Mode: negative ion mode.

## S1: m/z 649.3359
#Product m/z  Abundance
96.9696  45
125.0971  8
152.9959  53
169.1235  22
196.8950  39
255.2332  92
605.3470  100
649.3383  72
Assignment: Tentatively the lipid PA 28:3;O4 (C31H55O12P, [M-H]-). This scan alone may not settle the call.
Annotated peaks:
649.3383 precursor
605.3470 C30H54O10P- (CO2 lost)
255.2332 C16H31O2-
169.1235 C10H17O2-
152.9959 C3H6O5P-
125.0971 C8H13O-
96.9696 H2O4P-

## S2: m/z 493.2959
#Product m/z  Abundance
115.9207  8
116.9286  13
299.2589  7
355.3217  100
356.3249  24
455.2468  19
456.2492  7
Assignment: Composition C31H41O5-; not identified further. This scan alone may not settle the call. Much of the strong signal is not assigned to this ion.

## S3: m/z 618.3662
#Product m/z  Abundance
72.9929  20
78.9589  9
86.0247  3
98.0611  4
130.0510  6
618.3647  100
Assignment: By mass alone: 130.0510 C5H8NO3-, 98.0611 C5H8NO-, 86.0247 C3H4NO2-, 72.9929 C2HO3-. No formula scored well. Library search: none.

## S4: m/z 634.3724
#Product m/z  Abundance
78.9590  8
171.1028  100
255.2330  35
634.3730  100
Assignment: Likely formula C31H58NO10P ([M-H]-, ion C31H57NO10P-).
Ranked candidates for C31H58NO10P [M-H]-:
CCCCCCCCCCCCCCCC(=O)OCC(COP(=O)(O)OCCNC=O)OC(=O)CCCCCCCC=O (in silico): 10%
not listed: 90%
Annotated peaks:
634.3730 precursor
255.2330 C16H31O2-
171.1028 C9H15O3-
78.9590 O3P-

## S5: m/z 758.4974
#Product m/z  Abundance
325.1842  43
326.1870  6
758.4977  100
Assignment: Likely formula C40H74NO10P ([M-H]-, ion C40H73NO10P-). Likely class: Glycerophospholipids. This scan alone may not settle the call.
Annotated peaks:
758.4977 precursor
325.1842 C24H23N-•

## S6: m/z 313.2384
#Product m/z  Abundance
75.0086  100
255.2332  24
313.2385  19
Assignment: Likely formula C18H34O4 ([M-H]-, ion C18H33O4-).
Ranked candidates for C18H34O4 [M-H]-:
2-hexadecanoyloxyacetic acid, CCCCCCCCCCCCCCCC(=O)OCC(=O)O: 21%
not listed: 79%
Annotated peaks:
313.2385 precursor
255.2332 C16H31O2- (C2H2O2 lost)
75.0086 C2H3O3-

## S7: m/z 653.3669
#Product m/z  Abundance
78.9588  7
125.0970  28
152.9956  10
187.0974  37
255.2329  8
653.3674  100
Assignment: Ion formula probably C31H58O12P-.
Annotated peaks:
653.3674 precursor
255.2329 C16H31O2-
187.0974 C9H15O4-
152.9956 C3H6O5P-
125.0970 C8H13O-
78.9588 O3P-

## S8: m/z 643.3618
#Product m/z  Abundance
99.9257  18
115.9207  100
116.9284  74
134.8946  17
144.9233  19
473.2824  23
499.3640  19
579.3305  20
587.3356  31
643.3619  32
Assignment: Composition C33H56O10P-; not identified further. This scan alone may not settle the call. Much of the strong signal is not assigned to this ion.

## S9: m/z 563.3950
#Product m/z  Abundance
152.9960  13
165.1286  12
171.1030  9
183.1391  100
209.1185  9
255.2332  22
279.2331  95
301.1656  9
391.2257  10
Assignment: By mass alone: 171.1030 C9H15O3-, 165.1286 C11H17O-. No formula scored well. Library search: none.

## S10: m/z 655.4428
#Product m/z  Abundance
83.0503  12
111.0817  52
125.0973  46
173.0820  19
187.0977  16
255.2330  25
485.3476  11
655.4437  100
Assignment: Composition C36H63O10-; not identified further. Likely class: Glycerolipids. This scan alone may not settle the call.
Annotated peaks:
655.4437 precursor
485.3476 C27H49O7- (C9H14O3 lost)
255.2330 C16H31O2-
187.0977 C9H15O4-
173.0820 C8H13O4-
125.0973 C8H13O-
111.0817 C7H11O-
83.0503 C5H7O-

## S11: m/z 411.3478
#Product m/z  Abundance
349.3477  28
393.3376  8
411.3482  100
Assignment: Likely formula C25H48O4 ([M-H]-, ion C25H47O4-). Likely class: Fatty Acyls.
Ranked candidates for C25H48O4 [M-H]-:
Pentacosanedioic acid, O=C(O)CCCCCCCCCCCCCCCCCCCCCCCC(=O)O: 8%
not listed: 92%
Annotated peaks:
411.3482 precursor
393.3376 C25H45O3- (H2O lost)
349.3477 C24H45O- (CH2O3 lost)

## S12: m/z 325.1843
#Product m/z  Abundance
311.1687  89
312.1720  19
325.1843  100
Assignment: Composition C18H29O3S-; not identified further.
Annotated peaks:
325.1843 precursor
311.1687 C17H27O3S- (CH2 lost)

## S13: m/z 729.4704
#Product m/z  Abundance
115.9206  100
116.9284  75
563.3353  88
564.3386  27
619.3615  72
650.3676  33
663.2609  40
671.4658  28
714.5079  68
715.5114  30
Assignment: Composition C39H70O10P-; not identified further. This scan alone may not settle the call. Much of the strong signal is not assigned to this ion.

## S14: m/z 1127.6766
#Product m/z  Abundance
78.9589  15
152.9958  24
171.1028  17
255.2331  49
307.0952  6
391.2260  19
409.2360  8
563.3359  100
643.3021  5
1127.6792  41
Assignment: Ion formula probably C56H105O18P2-. Likely class: Glycerophospholipids. Another ion of the same compound would help confirm this.
Annotated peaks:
1127.6792 precursor
643.3021 C28H53O12P2-
409.2360 C19H38O7P-
391.2260 C19H36O6P-
307.0952 C12H20O7P-
255.2331 C16H31O2-
171.1028 C9H15O3-
152.9958 C3H6O5P-
78.9589 O3P-

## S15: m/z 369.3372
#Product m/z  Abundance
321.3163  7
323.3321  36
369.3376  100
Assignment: Composition C23H45O3-; not identified further. Likely class: Fatty Acyls.
Annotated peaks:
369.3376 precursor
323.3321 C22H43O- (CH2O2 lost)
321.3163 C22H41O- (CH4O2 lost)
